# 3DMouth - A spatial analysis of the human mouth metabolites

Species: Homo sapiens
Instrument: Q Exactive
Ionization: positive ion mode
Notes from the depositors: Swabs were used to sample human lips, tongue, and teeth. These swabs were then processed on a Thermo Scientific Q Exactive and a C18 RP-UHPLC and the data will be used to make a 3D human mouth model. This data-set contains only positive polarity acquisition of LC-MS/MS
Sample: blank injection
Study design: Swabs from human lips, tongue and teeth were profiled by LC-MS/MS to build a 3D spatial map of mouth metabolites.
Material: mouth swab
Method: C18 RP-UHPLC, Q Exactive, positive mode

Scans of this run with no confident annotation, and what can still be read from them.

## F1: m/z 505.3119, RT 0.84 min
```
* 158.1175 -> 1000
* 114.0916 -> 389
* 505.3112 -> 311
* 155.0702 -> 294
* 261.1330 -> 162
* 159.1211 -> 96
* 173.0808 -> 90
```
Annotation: Ion formula probably C24H45N2O9+.
Fragment ions: 114.0916 = C6H12NO+ | 158.1175 = C8H16NO2+ | 261.1330 = C12H21O6+ | 505.3112 = precursor

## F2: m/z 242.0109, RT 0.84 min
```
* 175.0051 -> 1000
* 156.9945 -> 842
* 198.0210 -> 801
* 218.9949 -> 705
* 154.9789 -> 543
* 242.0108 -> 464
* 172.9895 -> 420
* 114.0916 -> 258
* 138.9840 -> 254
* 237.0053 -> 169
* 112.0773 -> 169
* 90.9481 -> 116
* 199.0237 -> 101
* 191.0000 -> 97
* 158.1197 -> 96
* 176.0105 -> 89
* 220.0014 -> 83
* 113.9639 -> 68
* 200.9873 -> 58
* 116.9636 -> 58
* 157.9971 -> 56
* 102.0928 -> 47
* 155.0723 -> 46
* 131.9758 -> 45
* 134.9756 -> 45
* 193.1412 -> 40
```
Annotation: Probably not a sample metabolite as such: iron adduct ion, FeC8H12NO4+.

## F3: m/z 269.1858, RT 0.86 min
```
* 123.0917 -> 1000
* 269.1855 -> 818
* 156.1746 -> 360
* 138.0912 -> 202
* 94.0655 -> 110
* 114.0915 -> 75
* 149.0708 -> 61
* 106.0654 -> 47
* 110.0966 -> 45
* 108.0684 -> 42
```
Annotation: Composition C14H25N2O3+; not identified further. This scan alone may not settle the call.
Fragment ions: 94.0655 = C6H8N+ | 106.0654 = C7H8N+ | 110.0966 = C7H12N+ | 114.0915 = C6H12NO+ | 123.0917 = C7H11N2+ | 138.0912 = C8H12NO+ | 156.1746 = C10H22N+ | 269.1855 = precursor

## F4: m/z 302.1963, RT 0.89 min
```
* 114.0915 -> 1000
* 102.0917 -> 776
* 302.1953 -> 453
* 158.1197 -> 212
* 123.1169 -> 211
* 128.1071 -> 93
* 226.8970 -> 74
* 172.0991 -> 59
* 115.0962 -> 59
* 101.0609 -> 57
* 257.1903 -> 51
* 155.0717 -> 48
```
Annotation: Tentatively CC1(C)CC(OC(=O)CCC(=O)O)CC(C)(C)N1CCO (C15H27NO5, [M+H]+). This scan alone may not settle the call.
Fragment ions: 101.0609 = C5H9O2+ | 102.0917 = C5H12NO+ | 114.0915 = C6H12NO+ | 123.1169 = C9H15+ | 128.1071 = C7H14NO+ | 158.1197 = C8H16NO2+ | 172.0991 = C8H14NO3+ | 302.1953 = precursor
Ranked candidates for C15H27NO5 [M+H]+: CC1(C)CC(OC(=O)CCC(=O)O)CC(C)(C)N1CCO 56% | CC1(C)CC(O)CC(C)(C)N1CCOC(=O)CCC(=O)O 4% | CCON1C(C)(C)CC(OC(=O)CCC(=O)O)CC1(C)C 3% | CC(O)N1C(C)(C)CC(OC(=O)CCC(=O)O)CC1(C)C 3% | not listed 34%

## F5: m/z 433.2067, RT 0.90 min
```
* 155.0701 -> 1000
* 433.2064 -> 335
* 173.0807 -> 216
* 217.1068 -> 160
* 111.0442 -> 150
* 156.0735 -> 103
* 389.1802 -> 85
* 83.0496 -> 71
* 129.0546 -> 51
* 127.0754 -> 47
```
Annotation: Tentatively 1,4,7,14,17,20-hexaoxacyclohexacosane-8,13,21,26-tetrone, O=C1CCCCC(=O)OCCOCCOC(=O)CCCCC(=O)OCCOCCO1 (C20H32O10, [M+H]+).
Fragment ions: 83.0496 = C5H7O+ | 111.0442 = C6H7O2+ | 127.0754 = C7H11O2+ | 129.0546 = C6H9O3+ | 217.1068 = C10H17O5+ | 389.1802 = C18H29O9+ (loss of C2H4O) | 433.2064 = precursor
Ranked candidates for C20H32O10 [M+H]+: 1,4,7,14,17,20-hexaoxacyclohexacosane-8,13,21,26-tetrone, O=C1CCCCC(=O)OCCOCCOC(=O)CCCCC(=O)OCCOCCO1 67% | not listed 33%

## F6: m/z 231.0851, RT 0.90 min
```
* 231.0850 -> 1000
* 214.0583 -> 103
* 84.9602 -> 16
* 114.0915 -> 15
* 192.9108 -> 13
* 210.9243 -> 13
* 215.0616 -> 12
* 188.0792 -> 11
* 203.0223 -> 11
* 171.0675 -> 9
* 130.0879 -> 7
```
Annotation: Ion formula probably C9H12N4NaO2+.
Fragment ions: 114.0915 = C6H12NO+ | 171.0675 = C9H7N4+ (loss of H5NaO2) | 188.0792 = C8H11N3NaO+ (loss of HNCO) | 214.0583 = C9H9N3NaO2+ (loss of NH3) | 231.0850 = precursor

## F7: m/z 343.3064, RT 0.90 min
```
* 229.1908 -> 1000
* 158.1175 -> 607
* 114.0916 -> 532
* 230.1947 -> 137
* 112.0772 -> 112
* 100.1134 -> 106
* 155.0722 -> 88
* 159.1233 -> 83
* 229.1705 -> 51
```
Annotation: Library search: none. Ranked ion formulas (unconfirmed): C18H39N4O2+, score 0.13. By mass alone: 100.1134 C6H14N+.

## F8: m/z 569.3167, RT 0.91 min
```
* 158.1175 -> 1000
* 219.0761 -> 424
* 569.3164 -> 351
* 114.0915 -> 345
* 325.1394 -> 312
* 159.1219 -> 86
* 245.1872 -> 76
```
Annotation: Ion formula probably C27H45N4O9+.
Fragment ions: 114.0915 = C6H12NO+ | 158.1175 = C8H16NO2+ | 219.0761 = C11H11N2O3+ | 245.1872 = C12H25N2O3+ | 569.3164 = precursor

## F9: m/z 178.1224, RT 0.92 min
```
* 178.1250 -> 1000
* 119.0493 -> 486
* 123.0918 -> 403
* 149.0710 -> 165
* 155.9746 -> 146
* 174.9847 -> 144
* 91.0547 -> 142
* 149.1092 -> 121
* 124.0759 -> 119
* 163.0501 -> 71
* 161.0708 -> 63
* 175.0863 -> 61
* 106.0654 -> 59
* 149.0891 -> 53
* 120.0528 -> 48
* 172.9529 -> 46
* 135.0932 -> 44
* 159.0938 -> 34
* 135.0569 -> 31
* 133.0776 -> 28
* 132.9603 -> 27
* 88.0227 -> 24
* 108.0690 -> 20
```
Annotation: Composition C11H16NO+; not identified further.

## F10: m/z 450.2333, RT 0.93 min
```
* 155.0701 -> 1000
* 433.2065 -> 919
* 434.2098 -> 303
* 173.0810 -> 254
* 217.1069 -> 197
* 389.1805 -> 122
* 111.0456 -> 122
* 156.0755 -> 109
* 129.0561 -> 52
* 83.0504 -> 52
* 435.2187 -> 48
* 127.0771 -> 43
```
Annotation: [M+NH4]+ of C20H32O10, probably 1,4,7,14,17,20-hexaoxacyclohexacosane-8,13,21,26-tetrone, O=C1CCCCC(=O)OCCOCCOC(=O)CCCCC(=O)OCCOCCO1. Likely class: Carboxylic acids and derivatives.
Fragment ions: 83.0504 = C5H7O+ | 111.0456 = C6H7O2+ | 127.0771 = C7H11O2+ | 129.0561 = C6H9O3+ | 217.1069 = C10H17O5+ | 389.1805 = C18H29O9+ (loss of C2H7NO) | 433.2065 = C20H33O10+ (loss of NH3)
Ranked candidates for C20H32O10 [M+NH4]+: 1,4,7,14,17,20-hexaoxacyclohexacosane-8,13,21,26-tetrone, O=C1CCCCC(=O)OCCOCCOC(=O)CCCCC(=O)OCCOCCO1 74% | not listed 26%

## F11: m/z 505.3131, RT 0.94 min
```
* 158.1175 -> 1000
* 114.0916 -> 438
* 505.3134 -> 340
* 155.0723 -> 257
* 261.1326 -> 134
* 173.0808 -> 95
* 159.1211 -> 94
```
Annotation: Ion formula probably C24H45N2O9+.
Fragment ions: 114.0916 = C6H12NO+ | 158.1175 = C8H16NO2+ | 261.1326 = C12H21O6+ | 505.3134 = precursor

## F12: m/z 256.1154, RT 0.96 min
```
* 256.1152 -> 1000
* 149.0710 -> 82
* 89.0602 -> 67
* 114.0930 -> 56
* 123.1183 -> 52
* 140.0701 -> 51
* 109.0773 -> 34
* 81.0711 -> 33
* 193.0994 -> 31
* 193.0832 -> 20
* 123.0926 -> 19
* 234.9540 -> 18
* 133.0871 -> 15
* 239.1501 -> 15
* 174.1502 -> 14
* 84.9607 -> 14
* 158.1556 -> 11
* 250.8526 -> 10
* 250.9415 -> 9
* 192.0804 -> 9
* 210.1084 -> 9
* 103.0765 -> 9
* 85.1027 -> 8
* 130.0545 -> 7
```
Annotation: Likely formula C10H19NO5 ([M+Na]+, ion C10H19NNaO5+). This scan alone may not settle the call.
Fragment ions: 81.0711 = C6H9+ | 85.1027 = C6H13+ | 89.0602 = C4H9O2+ | 103.0765 = C5H11O2+ | 114.0930 = C6H12NO+ | 123.1183 = C9H15+ | 133.0871 = C6H13O3+ | 193.0832 = C9H14NaO3+ (loss of CH5NO2) | 210.1084 = C9H17NNaO3+ (loss of CH2O2) | 256.1152 = precursor

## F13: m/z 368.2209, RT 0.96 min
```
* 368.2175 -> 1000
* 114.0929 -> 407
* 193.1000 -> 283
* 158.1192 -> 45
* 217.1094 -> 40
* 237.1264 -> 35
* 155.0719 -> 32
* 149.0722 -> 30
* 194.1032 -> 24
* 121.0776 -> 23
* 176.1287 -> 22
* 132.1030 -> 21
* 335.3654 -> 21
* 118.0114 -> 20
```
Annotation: Ion formula probably C18H30N3O5+.
Fragment ions: 114.0929 = C6H12NO+ | 121.0776 = C7H9N2+ | 132.1030 = C6H14NO2+ | 149.0722 = C8H9N2O+ | 158.1192 = C8H16NO2+ | 176.1287 = C8H18NO3+ | 217.1094 = C10H17O5+ | 368.2175 = precursor

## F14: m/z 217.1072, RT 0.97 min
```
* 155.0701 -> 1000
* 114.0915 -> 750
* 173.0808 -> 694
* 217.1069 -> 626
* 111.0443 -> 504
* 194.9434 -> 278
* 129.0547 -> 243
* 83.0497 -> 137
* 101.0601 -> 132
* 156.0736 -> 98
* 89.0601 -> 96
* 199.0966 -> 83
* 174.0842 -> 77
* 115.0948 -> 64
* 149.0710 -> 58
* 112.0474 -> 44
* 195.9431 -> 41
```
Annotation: Ion formula probably C10H17O5+.
Fragment ions: 83.0497 = C5H7O+ | 89.0601 = C4H9O2+ | 101.0601 = C5H9O2+ | 111.0443 = C6H7O2+ | 129.0547 = C6H9O3+ (loss of C4H8O2) | 199.0966 = C10H15O4+ (loss of H2O) | 217.1069 = precursor

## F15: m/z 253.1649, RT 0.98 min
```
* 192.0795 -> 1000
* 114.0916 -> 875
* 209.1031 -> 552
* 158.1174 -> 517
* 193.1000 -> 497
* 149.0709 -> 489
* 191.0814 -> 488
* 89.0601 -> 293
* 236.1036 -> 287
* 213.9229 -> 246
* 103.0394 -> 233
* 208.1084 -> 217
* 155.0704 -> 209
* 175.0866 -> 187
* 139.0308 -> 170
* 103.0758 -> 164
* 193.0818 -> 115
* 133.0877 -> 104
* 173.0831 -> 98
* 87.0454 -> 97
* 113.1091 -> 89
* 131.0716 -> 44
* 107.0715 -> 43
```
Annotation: Composition C11H25O6+; not identified further. Much of the strong signal is not assigned to this ion.

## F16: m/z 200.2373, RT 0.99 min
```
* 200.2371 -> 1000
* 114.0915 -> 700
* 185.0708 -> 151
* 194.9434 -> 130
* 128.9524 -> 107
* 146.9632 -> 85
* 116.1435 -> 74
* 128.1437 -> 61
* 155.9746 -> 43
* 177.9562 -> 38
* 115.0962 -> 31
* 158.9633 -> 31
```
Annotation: Ion formula probably C13H30N+. Much of the strong signal is not assigned to this ion.

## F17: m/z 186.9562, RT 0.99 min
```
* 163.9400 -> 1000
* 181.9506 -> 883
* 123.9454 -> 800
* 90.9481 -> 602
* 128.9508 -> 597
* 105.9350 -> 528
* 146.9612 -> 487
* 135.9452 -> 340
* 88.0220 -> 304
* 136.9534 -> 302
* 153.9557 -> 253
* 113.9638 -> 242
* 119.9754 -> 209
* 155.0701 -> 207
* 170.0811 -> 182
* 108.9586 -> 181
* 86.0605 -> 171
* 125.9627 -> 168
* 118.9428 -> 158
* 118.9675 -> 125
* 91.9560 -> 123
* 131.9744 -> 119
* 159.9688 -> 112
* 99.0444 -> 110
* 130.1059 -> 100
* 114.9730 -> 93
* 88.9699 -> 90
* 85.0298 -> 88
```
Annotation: Reads as inorganic or metal-containing ion.

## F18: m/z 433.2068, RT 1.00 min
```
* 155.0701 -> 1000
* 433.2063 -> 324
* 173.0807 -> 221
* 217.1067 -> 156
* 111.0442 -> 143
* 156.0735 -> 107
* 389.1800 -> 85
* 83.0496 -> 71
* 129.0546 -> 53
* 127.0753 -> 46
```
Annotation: Tentatively 1,4,7,14,17,20-hexaoxacyclohexacosane-8,13,21,26-tetrone, O=C1CCCCC(=O)OCCOCCOC(=O)CCCCC(=O)OCCOCCO1 (C20H32O10, [M+H]+).
Fragment ions: 83.0496 = C5H7O+ | 111.0442 = C6H7O2+ | 127.0753 = C7H11O2+ | 129.0546 = C6H9O3+ | 217.1067 = C10H17O5+ | 389.1800 = C18H29O9+ (loss of C2H4O) | 433.2063 = precursor
Ranked candidates for C20H32O10 [M+H]+: 1,4,7,14,17,20-hexaoxacyclohexacosane-8,13,21,26-tetrone, O=C1CCCCC(=O)OCCOCCOC(=O)CCCCC(=O)OCCOCCO1 67% | not listed 33%

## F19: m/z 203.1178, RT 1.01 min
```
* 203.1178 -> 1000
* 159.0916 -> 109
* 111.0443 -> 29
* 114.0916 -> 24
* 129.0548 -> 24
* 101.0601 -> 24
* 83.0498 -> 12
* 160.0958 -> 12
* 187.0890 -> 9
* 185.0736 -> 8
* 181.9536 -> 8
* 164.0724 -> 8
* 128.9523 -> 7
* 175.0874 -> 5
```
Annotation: Ion formula probably C12H15N2O+.
Fragment ions: 83.0498 = C5H7O+ | 114.0916 = C6H12NO+ (loss of C6H3N) | 159.0916 = C10H11N2+ (loss of C2H4O) | 175.0874 = C10H11N2O+ (loss of C2H4) | 187.0890 = C11H11N2O+ (loss of CH4) | 203.1178 = precursor
